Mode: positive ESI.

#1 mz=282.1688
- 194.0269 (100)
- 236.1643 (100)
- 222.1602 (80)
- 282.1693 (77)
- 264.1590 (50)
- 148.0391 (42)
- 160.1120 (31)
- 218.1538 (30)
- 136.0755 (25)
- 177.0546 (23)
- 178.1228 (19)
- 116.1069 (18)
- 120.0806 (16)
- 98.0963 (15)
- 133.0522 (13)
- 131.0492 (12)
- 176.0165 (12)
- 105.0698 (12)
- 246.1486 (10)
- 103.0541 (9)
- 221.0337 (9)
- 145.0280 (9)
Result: Tentative composition C15H24NO4+. Retention 2.1 min.

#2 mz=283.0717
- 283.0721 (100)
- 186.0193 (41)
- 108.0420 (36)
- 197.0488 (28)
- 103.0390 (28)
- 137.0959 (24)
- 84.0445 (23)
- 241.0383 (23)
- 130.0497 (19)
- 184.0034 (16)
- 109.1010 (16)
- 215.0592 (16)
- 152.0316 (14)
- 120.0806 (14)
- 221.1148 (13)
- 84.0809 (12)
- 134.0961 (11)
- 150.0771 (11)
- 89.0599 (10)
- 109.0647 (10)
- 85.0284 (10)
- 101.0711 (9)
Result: Tentative composition C10H16N2NaO4S+. Retention 2.4 min.

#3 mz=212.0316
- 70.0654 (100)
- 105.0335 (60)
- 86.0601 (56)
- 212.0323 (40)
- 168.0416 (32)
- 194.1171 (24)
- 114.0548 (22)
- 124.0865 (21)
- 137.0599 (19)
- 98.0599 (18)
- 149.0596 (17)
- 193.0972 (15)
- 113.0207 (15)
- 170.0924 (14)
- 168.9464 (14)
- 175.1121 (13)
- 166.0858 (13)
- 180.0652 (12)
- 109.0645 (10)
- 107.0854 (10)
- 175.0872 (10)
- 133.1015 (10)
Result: Composition C10H7NNaO3+; not identified further. This ion alone may not settle the call. Retention 1.3 min.

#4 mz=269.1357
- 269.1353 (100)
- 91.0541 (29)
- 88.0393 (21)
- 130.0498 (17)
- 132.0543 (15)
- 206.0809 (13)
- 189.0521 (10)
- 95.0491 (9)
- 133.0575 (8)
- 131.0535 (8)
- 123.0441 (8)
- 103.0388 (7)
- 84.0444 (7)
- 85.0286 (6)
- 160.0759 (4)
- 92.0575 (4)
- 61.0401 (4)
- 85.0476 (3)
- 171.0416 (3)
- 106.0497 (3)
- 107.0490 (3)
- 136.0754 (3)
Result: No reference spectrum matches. No confident formula. Low-mass fragments fit 103.0388 C4H7O3+, 91.0541 C7H7+, 88.0393 C3H6NO2+, 85.0286 C4H5O2+, 84.0444 C4H6NO+. Possible markers: 91.0541 (benzyl or tropylium), 84.0444 (glutamate or glutamine fragment). Retention 1.4 min.

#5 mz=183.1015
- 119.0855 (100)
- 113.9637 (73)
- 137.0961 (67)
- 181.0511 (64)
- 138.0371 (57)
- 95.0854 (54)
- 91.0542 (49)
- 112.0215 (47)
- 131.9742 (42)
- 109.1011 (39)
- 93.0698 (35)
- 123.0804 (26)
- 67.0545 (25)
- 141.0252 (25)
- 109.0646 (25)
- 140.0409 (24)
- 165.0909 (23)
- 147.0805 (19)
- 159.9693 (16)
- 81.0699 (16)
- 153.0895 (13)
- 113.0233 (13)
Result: C10H15O3+; most likely C10H14O3 as [M+H]+. No structure assigned. Retention 2.4 min.

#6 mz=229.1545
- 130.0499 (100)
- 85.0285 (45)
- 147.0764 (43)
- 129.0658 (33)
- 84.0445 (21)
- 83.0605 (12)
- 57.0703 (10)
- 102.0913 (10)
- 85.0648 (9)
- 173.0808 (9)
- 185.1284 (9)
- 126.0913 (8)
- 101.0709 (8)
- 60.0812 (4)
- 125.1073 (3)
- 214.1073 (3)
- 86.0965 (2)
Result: C11H21N2O3+; most likely C11H20N2O3 as [M+H]+. No structure assigned. Retention 0.8 min.

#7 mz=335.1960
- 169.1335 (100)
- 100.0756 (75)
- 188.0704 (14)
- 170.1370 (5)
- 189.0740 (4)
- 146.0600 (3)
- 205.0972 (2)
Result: C18H27N2O4+; most likely C18H26N2O4 as [M+H]+. No structure assigned. Retention 2.2 min.

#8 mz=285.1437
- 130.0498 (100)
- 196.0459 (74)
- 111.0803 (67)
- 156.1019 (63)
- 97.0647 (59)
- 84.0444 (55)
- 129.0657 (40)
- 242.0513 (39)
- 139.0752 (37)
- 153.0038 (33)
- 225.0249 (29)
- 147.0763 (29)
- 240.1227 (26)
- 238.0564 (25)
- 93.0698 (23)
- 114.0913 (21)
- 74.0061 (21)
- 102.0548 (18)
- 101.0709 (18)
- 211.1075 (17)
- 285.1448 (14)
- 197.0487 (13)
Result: Tentative composition C13H21N2O5+. Retention 0.8 min.

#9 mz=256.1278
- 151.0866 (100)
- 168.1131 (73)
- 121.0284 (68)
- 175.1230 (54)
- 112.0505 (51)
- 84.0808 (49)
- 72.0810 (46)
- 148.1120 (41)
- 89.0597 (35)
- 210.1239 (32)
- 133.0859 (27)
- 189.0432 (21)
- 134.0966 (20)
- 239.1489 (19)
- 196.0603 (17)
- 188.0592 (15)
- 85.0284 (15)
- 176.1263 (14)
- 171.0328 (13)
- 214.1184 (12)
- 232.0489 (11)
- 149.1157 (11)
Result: C11H18N3O4+; most likely C11H17N3O4 as [M+H]+. No structure assigned. Retention 0.8 min.
Candidates for C11H17N3O4 [M+H]+, with the chance of each: CC(=O)NC(CCCCNC(=O)CC#N)C(=O)O (in silico) 21%; not listed 79%

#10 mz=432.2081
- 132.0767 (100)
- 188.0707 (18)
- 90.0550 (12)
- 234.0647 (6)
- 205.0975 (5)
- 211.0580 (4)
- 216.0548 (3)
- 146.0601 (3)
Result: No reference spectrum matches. No confident formula. Low-mass fragments fit 90.0550 C3H8NO2+. Retention 0.8 min.

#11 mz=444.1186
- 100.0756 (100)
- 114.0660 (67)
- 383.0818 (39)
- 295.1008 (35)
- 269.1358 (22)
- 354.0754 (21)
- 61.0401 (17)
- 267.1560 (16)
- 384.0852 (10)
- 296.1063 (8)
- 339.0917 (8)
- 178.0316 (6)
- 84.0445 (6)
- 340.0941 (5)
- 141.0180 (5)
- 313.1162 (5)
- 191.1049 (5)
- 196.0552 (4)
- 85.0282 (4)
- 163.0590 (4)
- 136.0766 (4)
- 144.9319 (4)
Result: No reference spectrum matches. No confident formula. Low-mass fragments fit 114.0660 C4H8N3O+, 100.0756 C5H10NO+, 84.0445 C4H6NO+. Retention 1.2 min.

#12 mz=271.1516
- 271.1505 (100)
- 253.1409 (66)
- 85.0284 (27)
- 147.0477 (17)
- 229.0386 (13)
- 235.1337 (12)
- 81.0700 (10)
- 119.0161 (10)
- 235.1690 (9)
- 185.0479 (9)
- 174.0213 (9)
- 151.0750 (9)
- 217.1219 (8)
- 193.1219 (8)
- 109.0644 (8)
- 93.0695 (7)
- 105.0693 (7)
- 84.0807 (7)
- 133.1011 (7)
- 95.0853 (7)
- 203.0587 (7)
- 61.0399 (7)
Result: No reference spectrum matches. No confident formula. Precursor loses H2O to 253.1409. Low-mass fragments fit 133.1011 C10H13+, 105.0693 C8H9+, 93.0695 C7H9+, 84.0807 C5H10N+, 81.0700 C6H9+. Retention 2.4 min.

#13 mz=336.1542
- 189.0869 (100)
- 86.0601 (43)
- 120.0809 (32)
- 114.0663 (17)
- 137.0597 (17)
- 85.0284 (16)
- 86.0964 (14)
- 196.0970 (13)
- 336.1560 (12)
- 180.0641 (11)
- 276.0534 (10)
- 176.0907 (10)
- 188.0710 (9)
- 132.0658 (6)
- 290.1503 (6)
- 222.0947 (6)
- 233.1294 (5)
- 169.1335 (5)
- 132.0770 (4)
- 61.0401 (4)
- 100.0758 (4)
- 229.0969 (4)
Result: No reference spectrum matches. Ranked ion formulas (unconfirmed): C16H22N3O5+ 0.41. Low-mass fragments fit 120.0809 C8H10N+, 114.0663 C4H8N3O+, 86.0964 C5H12N+, 86.0601 C4H8NO+, 85.0284 C4H5O2+. Possible markers: 120.0809 (phenylalanine immonium). Retention 0.8 min.

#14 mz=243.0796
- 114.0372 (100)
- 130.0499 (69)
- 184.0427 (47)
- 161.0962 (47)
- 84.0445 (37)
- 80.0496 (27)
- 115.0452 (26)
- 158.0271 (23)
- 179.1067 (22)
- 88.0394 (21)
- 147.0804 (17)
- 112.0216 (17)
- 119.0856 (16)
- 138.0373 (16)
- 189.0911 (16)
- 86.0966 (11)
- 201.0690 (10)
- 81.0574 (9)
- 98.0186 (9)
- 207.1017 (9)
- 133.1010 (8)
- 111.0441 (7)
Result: Tentative composition C10H15N2O3S+. Retention 2.3 min.

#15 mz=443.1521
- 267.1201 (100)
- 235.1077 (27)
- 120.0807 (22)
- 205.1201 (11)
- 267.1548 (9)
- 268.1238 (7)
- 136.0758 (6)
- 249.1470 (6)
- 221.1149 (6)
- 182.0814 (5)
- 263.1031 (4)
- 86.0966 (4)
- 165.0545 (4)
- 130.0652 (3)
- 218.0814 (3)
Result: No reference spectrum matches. No confident formula. Precursor loses C6H8O6 to 267.1201. Low-mass fragments fit 136.0758 C8H10NO+, 120.0807 C8H10N+. Possible markers: 120.0807 (phenylalanine immonium). Retention 2.6 min.

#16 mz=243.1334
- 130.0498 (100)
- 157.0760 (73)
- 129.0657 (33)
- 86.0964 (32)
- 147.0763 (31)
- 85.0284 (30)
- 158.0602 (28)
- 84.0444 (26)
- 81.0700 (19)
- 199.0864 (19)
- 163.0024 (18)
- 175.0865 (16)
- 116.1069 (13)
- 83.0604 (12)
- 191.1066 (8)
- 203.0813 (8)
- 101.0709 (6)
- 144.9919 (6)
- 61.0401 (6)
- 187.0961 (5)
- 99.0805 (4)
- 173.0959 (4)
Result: C11H19N2O4+; most likely C11H18N2O4 as [M+H]+. No structure assigned. Likely class: Carboxylic acids and derivatives. Retention 2.1 min.
Candidates for C11H18N2O4 [M+H]+, with the chance of each: 5-amino-2-(hex-2-enoylamino)-5-oxopentanoic acid, CCCC=CC(=O)NC(CCC(N)=O)C(=O)O (in silico) 15%; not listed 85%

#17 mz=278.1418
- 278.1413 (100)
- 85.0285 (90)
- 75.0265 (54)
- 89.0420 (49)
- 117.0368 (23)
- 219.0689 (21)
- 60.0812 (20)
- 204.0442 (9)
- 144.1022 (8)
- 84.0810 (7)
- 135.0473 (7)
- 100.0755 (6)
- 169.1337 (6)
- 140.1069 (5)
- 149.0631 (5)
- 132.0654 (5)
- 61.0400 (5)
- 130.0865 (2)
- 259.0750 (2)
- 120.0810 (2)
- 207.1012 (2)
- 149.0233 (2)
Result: C12H24NO4S+; most likely C12H23NO4S as [M+H]+. No structure assigned. Likely class: Fatty Acyls. Retention 1.7 min.
Candidates, with the chance of each: CCSCCC(=O)OC(CC(=O)[O-])C[N+](C)(C)C as [M+H]+ (in silico) 19%; CSCCCC(=O)OC(CC(=O)O)C[N+](C)(C)C as [M]+ (in silico) 3%; not listed 78%

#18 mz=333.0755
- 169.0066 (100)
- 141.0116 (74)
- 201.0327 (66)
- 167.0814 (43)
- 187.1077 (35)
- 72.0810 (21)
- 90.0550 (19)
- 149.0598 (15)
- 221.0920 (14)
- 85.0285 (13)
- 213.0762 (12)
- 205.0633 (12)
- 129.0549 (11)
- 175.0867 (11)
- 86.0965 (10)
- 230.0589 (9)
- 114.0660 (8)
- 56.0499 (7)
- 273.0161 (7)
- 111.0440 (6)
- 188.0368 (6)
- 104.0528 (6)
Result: Tentatively COC(=O)Cc1cn(C2OC(CO)C(O)C2O)c(=S)[nH]c1=O or a related isomer (C12H16N2O7S, [M+H]+). Retention 0.9 min.
Candidates, with the chance of each: COC(=O)Cc1cn(C2OC(CO)C(O)C2O)c(=S)[nH]c1=O as [M+H]+ 38%; COC(=O)Cc1cn(C2OC(CO)C(O)C2O)c(=O)[nH]c1=S as [M+H]+ 7%; COC(=O)CSc1[nH]c(=O)cc[n+]1C1OC(CO)C(O)C1O as [M+H]+ 4%; not listed 51%

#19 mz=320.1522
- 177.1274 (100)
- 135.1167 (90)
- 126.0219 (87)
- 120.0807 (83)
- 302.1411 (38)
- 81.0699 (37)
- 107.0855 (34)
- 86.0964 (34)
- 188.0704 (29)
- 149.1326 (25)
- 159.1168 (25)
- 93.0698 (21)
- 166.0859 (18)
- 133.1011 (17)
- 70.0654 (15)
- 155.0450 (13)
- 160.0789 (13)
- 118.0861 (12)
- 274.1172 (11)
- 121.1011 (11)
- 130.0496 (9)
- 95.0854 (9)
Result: C14H26NO5S+; most likely C14H25NO5S as [M+H]+. No structure assigned. Retention 2.0 min.

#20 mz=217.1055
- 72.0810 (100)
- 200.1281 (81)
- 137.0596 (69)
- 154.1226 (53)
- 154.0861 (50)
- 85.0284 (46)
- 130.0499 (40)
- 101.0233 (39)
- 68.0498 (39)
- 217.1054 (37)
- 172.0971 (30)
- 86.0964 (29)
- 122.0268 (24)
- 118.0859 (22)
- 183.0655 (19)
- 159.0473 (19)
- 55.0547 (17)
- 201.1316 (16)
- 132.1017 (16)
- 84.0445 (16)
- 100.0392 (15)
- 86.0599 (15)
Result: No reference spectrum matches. No confident formula. Low-mass fragments fit 154.1226 C9H16NO+, 154.0861 C8H12NO2+, 101.0233 C4H5O3+, 85.0284 C4H5O2+, 72.0810 C4H10N+. Retention 0.9 min.

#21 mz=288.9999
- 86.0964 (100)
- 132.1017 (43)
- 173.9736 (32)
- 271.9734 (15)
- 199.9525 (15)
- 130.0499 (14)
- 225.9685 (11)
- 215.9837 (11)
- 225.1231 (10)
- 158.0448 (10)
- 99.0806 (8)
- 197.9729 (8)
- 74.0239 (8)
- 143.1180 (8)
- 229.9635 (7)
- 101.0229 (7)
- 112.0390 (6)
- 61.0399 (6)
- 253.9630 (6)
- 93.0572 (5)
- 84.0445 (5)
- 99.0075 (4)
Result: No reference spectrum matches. No confident formula. Precursor loses NH3 to 271.9734. Low-mass fragments fit 101.0229 C4H5O3+, 86.0964 C5H12N+, 74.0239 C2H4NO2+. Possible markers: 86.0964 (leucine or isoleucine immonium). Retention 2.1 min.

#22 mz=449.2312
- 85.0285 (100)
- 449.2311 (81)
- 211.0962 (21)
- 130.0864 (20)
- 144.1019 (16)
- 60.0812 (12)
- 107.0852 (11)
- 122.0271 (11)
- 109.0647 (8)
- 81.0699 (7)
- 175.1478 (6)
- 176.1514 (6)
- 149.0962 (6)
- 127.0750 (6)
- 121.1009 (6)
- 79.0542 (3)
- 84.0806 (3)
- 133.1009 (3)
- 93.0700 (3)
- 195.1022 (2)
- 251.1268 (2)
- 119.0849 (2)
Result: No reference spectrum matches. Ranked ion formulas (unconfirmed): C20H37N2O7S+ 0.58. Low-mass fragments fit 144.1019 C7H14NO2+, 130.0864 C6H12NO2+, 107.0852 C8H11+, 85.0285 C4H5O2+, 60.0812 C3H10N+. Possible markers: 85.0285 (the acylcarnitine marker). Retention 2.1 min.

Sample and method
Species: Homo sapiens
Instrument: Q Exactive
Sample: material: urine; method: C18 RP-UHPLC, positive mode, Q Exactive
Study: IIN - Seed Urine Data
